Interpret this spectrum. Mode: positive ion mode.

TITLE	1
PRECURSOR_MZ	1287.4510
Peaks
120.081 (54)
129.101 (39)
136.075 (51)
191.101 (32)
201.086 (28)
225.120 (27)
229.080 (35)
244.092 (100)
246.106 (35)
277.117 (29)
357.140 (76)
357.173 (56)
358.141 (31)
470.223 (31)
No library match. No formula scored well. Low-mass fragments fit 120.081 C8H10N+. Possible markers: 120.081 (phenylalanine immonium). It comes off at 7.0 min.

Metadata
Organism or sample type: Homo sapiens
Instrument: maXis
Preparation in this study: 2013 protocol into aqueous and organic fractions; UPLC-QTOF MS on a maXis instrument.
Study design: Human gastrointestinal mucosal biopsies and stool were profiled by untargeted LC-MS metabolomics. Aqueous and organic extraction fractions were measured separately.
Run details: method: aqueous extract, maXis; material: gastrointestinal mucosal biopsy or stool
Title: Human dataset
Keywords: Human, Gastrointestinal tract
